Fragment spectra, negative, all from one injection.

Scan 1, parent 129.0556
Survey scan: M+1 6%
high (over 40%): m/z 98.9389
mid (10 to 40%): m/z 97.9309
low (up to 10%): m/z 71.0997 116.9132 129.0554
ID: Best ion formula, uncertain: C6H9O3-. Some main peaks are unassigned, so the spectrum may be mixed. RT = 7.7 min Collision energy 35.

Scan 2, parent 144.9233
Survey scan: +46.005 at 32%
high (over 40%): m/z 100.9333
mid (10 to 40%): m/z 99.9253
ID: Likely inorganic or metal-containing ion. RT = 7.7 min Collision energy 35.

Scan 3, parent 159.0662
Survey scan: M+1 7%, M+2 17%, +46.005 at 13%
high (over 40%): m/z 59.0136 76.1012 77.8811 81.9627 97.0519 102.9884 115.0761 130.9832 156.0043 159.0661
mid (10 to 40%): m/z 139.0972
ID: Best ion formula, uncertain: C7H11O4-. This scan alone may not settle the call. Some main peaks are unassigned, so the spectrum may be mixed. RT = 7.7 min Collision energy 35.

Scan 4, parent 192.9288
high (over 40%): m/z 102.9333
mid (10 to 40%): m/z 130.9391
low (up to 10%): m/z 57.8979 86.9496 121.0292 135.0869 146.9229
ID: Likely inorganic or metal-containing ion. The spectrum may be mixed. RT = 7.7 min Collision energy 35.

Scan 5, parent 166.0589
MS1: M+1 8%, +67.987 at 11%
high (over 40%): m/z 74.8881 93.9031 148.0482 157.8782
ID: Best ion formula, uncertain: C9H9O3-. What was isolated is the M+1 isotope of that ion. RT = 7.7 min Collision energy 35.

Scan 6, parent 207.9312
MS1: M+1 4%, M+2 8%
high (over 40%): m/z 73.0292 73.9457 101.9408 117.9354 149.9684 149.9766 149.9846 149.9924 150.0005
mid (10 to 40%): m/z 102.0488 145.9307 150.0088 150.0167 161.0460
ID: Reads as iron adduct ion (FeC3H4O7-). This scan alone may not settle the call. RT = 7.7 min Collision energy 35.

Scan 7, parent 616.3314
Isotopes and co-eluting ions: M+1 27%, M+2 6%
high (over 40%): m/z 74.0245 [C2H4NO2-] 210.1244 [C10H16N3O2-] 228.1347 [C10H18N3O3-] 616.3302 [precursor]
mid (10 to 40%): m/z 58.0295 [C2H4NO-] 115.0511 [C4H7N2O2-] 118.0506 [C4H8NO3-] 129.1030 [C6H13N2O-] 168.1136 [C8H14N3O-] 173.0930 [C7H13N2O3-] 186.1238 [C8H16N3O2-] 199.0729 226.1553 [C11H20N3O2-] 243.1817 [C11H23N4O2-] 356.2675 499.2873 [C22H39N6O7- loss of C4H7NO3] 525.2681 545.5181
low (up to 10%): m/z 54.9355 155.0823 [C7H11N2O2-] 159.1767 160.0128 178.9863 258.1452 [C11H20N3O4-] 439.3028 [C21H39N6O4- loss of C5H7NO6] 476.5331 558.8383
ID: C26H46N7O10-; most likely C26H47N7O10 as [M-H]-. No structure assigned. RT = 7.7 min Collision energy 35.

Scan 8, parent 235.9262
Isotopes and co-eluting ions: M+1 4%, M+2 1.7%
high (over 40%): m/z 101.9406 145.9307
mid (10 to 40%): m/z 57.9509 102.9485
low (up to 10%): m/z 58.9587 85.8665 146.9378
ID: Likely inorganic or metal-containing ion. RT = 7.7 min Collision energy 35.

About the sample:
Species: Homo sapiens
Acquired on: Thermo Fusion Tribrid Orbitrap
Treatment: none (non-IBD control)
Material: colon biopsy
Clinical group: non-IBD control
Run details: factor: Control; chromatography: Reversed phase; ACQUITY UPLC CSH C18 (100 x 1 mm, 1.7 um); sample source: Biopsy
Data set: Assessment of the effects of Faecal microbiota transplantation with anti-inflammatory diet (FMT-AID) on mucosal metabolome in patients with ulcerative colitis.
